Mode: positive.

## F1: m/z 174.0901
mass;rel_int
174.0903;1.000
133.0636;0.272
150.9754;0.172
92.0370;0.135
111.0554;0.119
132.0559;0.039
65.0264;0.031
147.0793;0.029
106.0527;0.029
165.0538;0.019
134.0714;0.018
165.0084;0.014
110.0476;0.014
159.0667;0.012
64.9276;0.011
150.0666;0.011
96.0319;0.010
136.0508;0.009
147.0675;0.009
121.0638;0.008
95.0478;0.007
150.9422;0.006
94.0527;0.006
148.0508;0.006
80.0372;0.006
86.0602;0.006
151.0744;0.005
Losses from the precursor: HCN to 147.0793. Observed at 563 s.

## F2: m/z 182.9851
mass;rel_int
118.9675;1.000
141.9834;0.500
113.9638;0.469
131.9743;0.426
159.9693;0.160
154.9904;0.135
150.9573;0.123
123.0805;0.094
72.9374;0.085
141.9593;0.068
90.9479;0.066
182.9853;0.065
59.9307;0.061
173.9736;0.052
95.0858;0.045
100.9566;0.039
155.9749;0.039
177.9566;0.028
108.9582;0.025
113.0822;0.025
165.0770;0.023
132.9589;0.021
Likely inorganic or metal-containing ion. Observed at 565 s.

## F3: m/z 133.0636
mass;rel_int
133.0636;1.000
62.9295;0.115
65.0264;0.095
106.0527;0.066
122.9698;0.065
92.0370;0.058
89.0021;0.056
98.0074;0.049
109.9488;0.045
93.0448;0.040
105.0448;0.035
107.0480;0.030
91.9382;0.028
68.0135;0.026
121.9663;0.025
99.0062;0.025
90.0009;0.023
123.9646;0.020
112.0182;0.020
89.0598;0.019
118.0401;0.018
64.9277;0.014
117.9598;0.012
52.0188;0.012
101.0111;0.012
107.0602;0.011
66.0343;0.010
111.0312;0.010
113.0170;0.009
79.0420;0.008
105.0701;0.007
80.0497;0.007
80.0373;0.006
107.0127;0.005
Losses from the precursor: HCN to 106.0527. Observed at 567 s.

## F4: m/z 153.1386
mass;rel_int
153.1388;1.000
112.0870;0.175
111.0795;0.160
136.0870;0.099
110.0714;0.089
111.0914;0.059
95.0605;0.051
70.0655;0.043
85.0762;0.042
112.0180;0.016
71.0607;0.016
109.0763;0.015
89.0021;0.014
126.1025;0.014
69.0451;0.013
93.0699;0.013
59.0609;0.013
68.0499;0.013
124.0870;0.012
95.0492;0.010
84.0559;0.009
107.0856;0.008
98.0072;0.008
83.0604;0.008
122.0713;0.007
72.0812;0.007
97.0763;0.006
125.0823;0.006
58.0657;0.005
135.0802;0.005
Losses from the precursor: C3H6 to 111.0914, C5H8 to 85.0762. Main product ions: 111.0914 C6H11N2+, 109.0763 C6H9N2+, 95.0605 C5H7N2+, 85.0762 C4H9N2+, 71.0607 C3H7N2+, 70.0655 C4H8N+. Ion formula probably C9H17N2+. Observed at 573 s.

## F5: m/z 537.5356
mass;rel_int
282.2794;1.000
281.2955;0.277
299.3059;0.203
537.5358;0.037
[M+H]+ of C34H68N2O2; a weak lead is N-[2-(hexadecanoylamino)ethyl]hexadecanamide, CCCCCCCCCCCCCCCC(=O)NCCNC(=O)CCCCCCCCCCCCCCC or something close to it. Likely class: Fatty Acyls. Observed at 574 s.
Ranked candidates for C34H68N2O2 [M+H]+: N-[2-(hexadecanoylamino)ethyl]hexadecanamide, CCCCCCCCCCCCCCCC(=O)NCCNC(=O)CCCCCCCCCCCCCCC: 42%; 2-hexyl-N-[2-(2-hexyldecanoylamino)ethyl]decanamide, CCCCCCCCC(CCCCCC)C(=O)NCCNC(=O)C(CCCCCC)CCCCCCCC: 4%; none of these: 54%

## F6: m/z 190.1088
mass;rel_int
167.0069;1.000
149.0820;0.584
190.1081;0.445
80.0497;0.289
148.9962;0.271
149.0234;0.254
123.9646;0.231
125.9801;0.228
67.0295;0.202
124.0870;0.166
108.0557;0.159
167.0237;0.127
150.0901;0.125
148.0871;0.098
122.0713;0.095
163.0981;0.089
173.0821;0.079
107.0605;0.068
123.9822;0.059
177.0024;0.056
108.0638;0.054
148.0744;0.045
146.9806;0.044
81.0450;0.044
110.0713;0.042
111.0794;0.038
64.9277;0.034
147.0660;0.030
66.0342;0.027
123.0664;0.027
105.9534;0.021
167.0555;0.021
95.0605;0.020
Assigned ions: 149.0820 C7H9N4+, 80.0497 C5H6N+, 67.0295 C3H3N2+. Ion formula C9H12N5+; adduct and structure open. Observed at 575 s.

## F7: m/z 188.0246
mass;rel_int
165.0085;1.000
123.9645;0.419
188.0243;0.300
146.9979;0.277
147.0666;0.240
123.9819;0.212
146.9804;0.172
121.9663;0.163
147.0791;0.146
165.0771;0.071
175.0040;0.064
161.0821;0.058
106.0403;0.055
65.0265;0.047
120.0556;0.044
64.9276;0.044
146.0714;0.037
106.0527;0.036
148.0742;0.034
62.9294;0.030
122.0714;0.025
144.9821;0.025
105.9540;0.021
Likely iron adduct ion: FeC5H12N2O2+. Observed at 579 s.

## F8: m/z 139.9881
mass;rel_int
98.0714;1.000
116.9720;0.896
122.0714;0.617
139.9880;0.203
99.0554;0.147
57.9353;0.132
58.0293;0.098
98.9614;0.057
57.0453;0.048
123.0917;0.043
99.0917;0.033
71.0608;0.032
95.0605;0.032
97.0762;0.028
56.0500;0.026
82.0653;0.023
No annotation. Observed at 581 s.

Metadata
Source: Homo sapiens
Instrument: Q Exactive
Preparation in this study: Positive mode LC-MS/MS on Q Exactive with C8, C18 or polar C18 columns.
Sample metadata: method: positive mode, C8 column, Q Exactive
Study: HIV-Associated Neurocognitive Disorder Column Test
Tags: HIV, plasma, CSF, C18, C18 polar
Repository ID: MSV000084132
